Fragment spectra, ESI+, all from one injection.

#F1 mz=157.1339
intense (over 33%): 86.0966 [C5H12N+]. moderate (8 to 33%): 115.9643 / 133.9748. faint (up to 8%): 92.9481 / 74.9377 / 129.0699 / 66.8829 / 62.0267.
Result: Best ion formula, uncertain: C8H17N2O+. Estimated probability 0.67. Elutes at 2.8 min.

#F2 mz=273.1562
intense (over 33%): 273.1556 [precursor] / 70.0655 [C4H8N+]. moderate (8 to 33%): 112.0874 [C5H10N3+] / 116.0706 [C5H10NO2+] / 72.0811 [C4H10N+] / 214.1070 [C10H16NO4+] / 175.1194 [C6H15N4O2+] / 86.0965 [C5H12N+] / 158.0922 [C6H12N3O2+] / 115.0868 [C5H11N2O+]. faint (up to 8%): 84.0810 [C5H10N+] / 190.9530 / 135.1219 / 170.1175 [C9H16NO2+] / 188.9789 / 90.0546 [C3H8NO2+] / 99.0919 [C5H11N2+] / 150.8733 / 104.9468 / 139.0851.
Result: Ion C11H21N4O4+, likely [M+H]+ of C11H20N4O4; structure open. Likely class: Carboxylic acids and derivatives. Estimated probability 0.84. Elutes at 0.5 min.

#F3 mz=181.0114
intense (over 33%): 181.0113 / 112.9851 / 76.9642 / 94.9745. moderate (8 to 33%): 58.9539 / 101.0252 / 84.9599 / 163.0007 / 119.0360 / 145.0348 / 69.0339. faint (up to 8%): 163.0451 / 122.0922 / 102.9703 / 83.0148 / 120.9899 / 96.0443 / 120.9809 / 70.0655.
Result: Mass differences fit H2O to 163.0007, HCl to 145.0348. By mass alone: 69.0339 C4H5O+. No formula scored well. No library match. Elutes at 0.4 min.

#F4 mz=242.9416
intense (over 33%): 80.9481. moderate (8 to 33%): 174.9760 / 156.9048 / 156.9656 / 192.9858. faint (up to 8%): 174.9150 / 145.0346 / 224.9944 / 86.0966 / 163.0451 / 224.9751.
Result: Reads as inorganic or metal-containing ion. Estimated probability 0.65. Elutes at 0.4 min.

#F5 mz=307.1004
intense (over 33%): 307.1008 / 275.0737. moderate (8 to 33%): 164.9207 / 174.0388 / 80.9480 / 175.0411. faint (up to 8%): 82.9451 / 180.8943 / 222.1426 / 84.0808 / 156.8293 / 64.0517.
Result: Mass differences fit CH4O to 275.0737. By mass alone: 84.0808 C5H10N+. No formula scored well. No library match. Elutes at 0.4 min.

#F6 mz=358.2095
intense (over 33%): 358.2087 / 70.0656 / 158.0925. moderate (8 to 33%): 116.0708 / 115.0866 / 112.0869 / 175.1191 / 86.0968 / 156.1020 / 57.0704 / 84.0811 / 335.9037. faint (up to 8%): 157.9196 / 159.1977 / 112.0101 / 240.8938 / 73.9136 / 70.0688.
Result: By mass alone: 158.0925 C6H12N3O2+, 156.1020 C8H14NO2+, 116.0708 C5H10NO2+, 115.0866 C5H11N2O+, 112.0869 C5H10N3+, 86.0968 C5H12N+, 84.0811 C5H10N+, 70.0656 C4H8N+, 57.0704 C4H9+. Possible markers: 86.0968 (leucine or isoleucine immonium), 84.0811 (lysine or pipecolate immonium), 70.0656 (proline immonium). Tentative formulas, best first: C15H28N5O5+, score 0.08. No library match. Elutes at 2.5 min.

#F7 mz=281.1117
intense (over 33%): 281.1114 [precursor] / 123.0530 [C4H8N2NaO+]. moderate (8 to 33%): 120.0809 [C8H10N+] / 206.0404 / 121.0838. faint (up to 8%): 151.0476 [C5H8N2NaO2+] / 56.0116.
Result: Ion C11H18N2NaO5+, likely [M+Na]+ of C11H18N2O5; structure open. Likely class: Carboxylic acids and derivatives. This ion alone may not settle the call. Estimated probability 0.87. Elutes at 2.5 min.

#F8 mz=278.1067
intense (over 33%): 214.1077 [C10H16NO4+] / 57.0705 [C4H9+] / 166.0533 [C5H12NO3S+]. moderate (8 to 33%): 56.0500 [C3H6N+] / 74.0240 [C2H4NO2+] / 168.1021 [C9H14NO2+] / 186.1137 [C9H16NO3+] / 130.0499 [C5H8NO3+] / 196.0968 [C10H14NO3+] / 84.0447 [C4H6NO+] / 120.0811 [C8H10N+] / 121.0845 / 85.0651 [C5H9O+] / 167.0901 [C10H15S+]. faint (up to 8%): 140.1073 [C8H14NO+] / 149.0272 [C5H9O3S+] / 75.0266 / 278.1056 [precursor] / 85.0479 / 232.1172 / 102.0553.
Result: Best ion formula, uncertain: C11H20NO5S+. Estimated probability 0.51. Elutes at 2.6 min.

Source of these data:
Source given for the study: environmental samples
Acquired on: Q Exactive
Study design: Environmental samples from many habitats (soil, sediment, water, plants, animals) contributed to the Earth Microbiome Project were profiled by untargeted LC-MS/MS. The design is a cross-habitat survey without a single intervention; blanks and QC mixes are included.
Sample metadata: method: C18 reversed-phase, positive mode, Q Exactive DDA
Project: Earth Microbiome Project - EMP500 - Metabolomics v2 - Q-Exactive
